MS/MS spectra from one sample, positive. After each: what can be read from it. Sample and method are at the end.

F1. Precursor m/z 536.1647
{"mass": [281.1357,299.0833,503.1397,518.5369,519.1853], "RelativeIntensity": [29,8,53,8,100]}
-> Likely siloxane background ion. This scan alone may not settle the call. tR 1132 s.

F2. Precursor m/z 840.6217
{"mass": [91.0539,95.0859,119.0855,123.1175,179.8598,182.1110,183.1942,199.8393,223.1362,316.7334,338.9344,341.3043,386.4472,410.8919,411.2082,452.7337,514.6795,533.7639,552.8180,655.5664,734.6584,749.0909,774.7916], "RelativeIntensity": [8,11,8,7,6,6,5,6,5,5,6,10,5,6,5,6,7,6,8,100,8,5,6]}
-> Fragments with one fitting formula: 123.1175 C9H15+, 119.0855 C9H11+, 95.0859 C7H11+, 91.0539 C7H7+. No formula scored well. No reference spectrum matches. tR 1138 s.

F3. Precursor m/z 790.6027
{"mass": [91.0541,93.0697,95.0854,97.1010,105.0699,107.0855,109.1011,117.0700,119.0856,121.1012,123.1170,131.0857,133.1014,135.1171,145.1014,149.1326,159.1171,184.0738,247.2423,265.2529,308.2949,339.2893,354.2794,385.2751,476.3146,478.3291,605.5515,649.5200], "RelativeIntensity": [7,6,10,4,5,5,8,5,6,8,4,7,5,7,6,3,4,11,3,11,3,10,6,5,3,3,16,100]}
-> Fragments with one fitting formula: 145.1014 C11H13+, 135.1171 C10H15+, 131.0857 C10H11+, 121.1012 C9H13+, 119.0856 C9H11+, 117.0700 C9H9+, 109.1011 C8H13+, 107.0855 C8H11+, 105.0699 C8H9+, 95.0854 C7H11+, 93.0697 C7H9+, 91.0541 C7H7+. No formula scored well. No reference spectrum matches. tR 1146 s.

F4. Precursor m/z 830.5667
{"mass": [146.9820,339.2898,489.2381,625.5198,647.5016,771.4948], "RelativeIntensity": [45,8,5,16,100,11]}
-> C46H82NNaO8P+; most likely C46H82NO8P as [M+Na]+. No structure assigned. tR 1152 s.
Annotated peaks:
- 146.9820 C2H5NaO4P+
- 339.2898 C21H39O3+
- 489.2381 C25H39NaO6P+
- 771.4948 C43H73NaO8P+ (C3H9N lost)

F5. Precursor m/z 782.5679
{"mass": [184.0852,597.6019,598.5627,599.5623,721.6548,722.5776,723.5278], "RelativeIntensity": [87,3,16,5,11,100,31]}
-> Tentative composition C44H81NO8P+. This scan alone may not settle the call. tR 1160 s.

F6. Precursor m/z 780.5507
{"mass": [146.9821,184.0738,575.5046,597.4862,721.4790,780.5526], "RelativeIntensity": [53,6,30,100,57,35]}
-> C42H80NNaO8P+; most likely C42H80NO8P as [M+Na]+. No structure assigned. tR 1161 s.
Annotated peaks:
- 146.9821 C2H5NaO4P+
- 575.5046 C37H67O4+
- 721.4790 C39H71NaO8P+ (C3H9N lost)
- 780.5526 C42H80NNaO8P+ precursor

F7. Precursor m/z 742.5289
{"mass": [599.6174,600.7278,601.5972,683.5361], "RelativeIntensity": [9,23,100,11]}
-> The ion is C41H75NO8P+. The selected precursor is its M+2 isotope peak. tR 1166 s.

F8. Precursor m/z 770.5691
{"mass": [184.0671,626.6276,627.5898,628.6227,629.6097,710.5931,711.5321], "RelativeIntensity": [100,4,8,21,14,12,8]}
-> Tentative composition C43H81NO8P+. Some main peaks are unassigned, so the spectrum may be mixed. tR 1173 s.

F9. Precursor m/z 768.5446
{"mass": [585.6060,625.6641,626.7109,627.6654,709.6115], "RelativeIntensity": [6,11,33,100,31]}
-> The ion is C43H77NO8P+. The selected precursor is its M+2 isotope peak. tR 1176 s.

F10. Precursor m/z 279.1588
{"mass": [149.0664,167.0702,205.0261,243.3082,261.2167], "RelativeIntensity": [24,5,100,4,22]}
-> The ion is C16H23O4+. This scan alone may not settle the call. Some main peaks are unassigned, so the spectrum may be mixed. tR 1176 s.

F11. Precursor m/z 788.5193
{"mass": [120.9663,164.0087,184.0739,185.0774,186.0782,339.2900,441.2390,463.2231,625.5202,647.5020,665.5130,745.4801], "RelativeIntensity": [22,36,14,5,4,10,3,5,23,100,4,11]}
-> Tentative composition C43H76NNaO8P+. tR 1178 s.
Annotated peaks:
- 164.0087 C2H8NNaO4P+
- 339.2900 C21H39O3+
- 625.5202 C41H69O4+
- 745.4801 C41H71NaO8P+ (C2H5N lost)

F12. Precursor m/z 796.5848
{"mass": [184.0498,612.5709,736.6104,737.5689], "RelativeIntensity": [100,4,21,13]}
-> Tentative composition C45H83NO8P+. This scan alone may not settle the call. tR 1197 s.
Annotated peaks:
- 612.5709 C41H74NO2+

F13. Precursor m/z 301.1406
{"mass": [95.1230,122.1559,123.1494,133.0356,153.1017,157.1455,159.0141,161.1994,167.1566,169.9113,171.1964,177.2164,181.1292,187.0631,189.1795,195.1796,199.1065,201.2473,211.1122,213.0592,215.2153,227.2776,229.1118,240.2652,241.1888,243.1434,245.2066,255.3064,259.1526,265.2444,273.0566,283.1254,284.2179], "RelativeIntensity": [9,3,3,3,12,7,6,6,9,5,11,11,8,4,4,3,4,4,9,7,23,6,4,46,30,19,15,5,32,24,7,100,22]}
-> The ion is C16H22NaO4+. Another ion of the same compound would help confirm this. Some main peaks are unassigned, so the spectrum may be mixed. tR 1208 s.

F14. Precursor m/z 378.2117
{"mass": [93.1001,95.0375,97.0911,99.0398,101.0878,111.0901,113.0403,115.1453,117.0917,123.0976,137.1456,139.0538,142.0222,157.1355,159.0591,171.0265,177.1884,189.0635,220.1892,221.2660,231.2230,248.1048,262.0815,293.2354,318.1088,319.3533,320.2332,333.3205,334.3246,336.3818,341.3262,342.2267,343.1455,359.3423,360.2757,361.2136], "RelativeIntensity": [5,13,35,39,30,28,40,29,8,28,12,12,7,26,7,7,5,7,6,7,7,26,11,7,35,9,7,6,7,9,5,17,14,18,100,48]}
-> Fragments with one fitting formula: 117.0917 C6H13O2+. No formula scored well. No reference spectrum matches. tR 1209 s.

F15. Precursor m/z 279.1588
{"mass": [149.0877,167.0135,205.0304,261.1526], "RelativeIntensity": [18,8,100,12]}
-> The ion is C16H23O4+. This scan alone may not settle the call. Some main peaks are unassigned, so the spectrum may be mixed. tR 1211 s.

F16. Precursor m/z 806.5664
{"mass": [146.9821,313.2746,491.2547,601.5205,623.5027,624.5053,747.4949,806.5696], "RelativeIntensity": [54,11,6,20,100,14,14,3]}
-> Tentative composition C44H82NNaO8P+. tR 1222 s.
Annotated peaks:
- 146.9821 C2H5NaO4P+
- 313.2746 C19H37O3+
- 491.2547 C25H41NaO6P+
- 601.5205 C39H69O4+
- 747.4949 C41H73NaO8P+ (C3H9N lost)
- 806.5696 C44H82NNaO8P+ precursor

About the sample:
Organism: Homo sapiens
Acquired on: LTQ Orbitrap Velos
Material: hepatocarcinoma cell line cells
Time: 8 h
Method: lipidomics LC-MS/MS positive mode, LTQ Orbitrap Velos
Extract: chloroform/methanol lipid phase (MPLEx)
Treatment: mock infection (no virus)
Study: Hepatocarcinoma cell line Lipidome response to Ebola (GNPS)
Keywords: omics, lipidomics, Ebola
